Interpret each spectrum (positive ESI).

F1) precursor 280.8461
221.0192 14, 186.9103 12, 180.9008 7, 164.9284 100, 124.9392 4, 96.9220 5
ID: Reads as inorganic or metal-containing ion. Confidence 0.80. It comes off at 0.3 min.

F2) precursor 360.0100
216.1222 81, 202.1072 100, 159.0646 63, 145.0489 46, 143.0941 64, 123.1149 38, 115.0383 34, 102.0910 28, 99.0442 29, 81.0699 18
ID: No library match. Formula: undetermined. Low-mass fragments fit 115.0383 C5H7O3+, 99.0442 C5H7O2+, 81.0699 C6H9+. It comes off at 3.5 min.

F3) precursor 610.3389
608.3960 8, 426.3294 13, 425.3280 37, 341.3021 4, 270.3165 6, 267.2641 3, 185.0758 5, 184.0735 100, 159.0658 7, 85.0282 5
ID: Tentatively the lipid PS 22:1;O (C28H52NO11P, [M+H]+). Confidence 0.79. It comes off at 7.3 min.
Fragment ions: 85.0282 C4H5O2+ | 159.0658 C7H11O4+ | 270.3165 C18H40N+ | 425.3280 C25H45O5+ (C3H8NO6P lost)

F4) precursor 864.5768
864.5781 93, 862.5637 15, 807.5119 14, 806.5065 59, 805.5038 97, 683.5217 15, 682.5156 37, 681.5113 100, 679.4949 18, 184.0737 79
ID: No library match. Formula: undetermined. Mass differences fit C3H9N to 805.5038. It comes off at 9.3 min.

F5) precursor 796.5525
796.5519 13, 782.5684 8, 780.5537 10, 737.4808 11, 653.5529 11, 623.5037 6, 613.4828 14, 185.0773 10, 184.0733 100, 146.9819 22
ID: Tentative composition C42H80NNaO9P+. Confidence 0.64. It comes off at 9.8 min.
Fragment ions: 146.9819 C2H5NaO4P+ | 796.5519 C42H80NNaO9P+ precursor

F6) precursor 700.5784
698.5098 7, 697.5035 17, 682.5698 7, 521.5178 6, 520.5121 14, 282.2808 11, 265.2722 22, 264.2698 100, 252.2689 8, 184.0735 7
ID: Tentatively the lipid HexCer 34:1;O2 (C40H77NO8, [M+H]+). This scan alone may not settle the call. Confidence 0.53. It comes off at 10.0 min.
Fragment ions: 252.2689 C17H34N+ | 264.2698 C18H34N+

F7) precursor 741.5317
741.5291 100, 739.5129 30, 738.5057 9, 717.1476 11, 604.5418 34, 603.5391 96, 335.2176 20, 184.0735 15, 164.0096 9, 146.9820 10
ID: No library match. Formula: undetermined. It comes off at 10.3 min.

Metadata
Organism or sample type: Mus musculus
Acquired on: impact
Preparation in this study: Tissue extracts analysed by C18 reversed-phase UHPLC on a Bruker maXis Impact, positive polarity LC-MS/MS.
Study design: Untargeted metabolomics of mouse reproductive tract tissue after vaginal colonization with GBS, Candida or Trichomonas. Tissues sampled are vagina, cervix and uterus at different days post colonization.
Run details: material: uterus; method: C18 RP-UHPLC positive maXis Impact
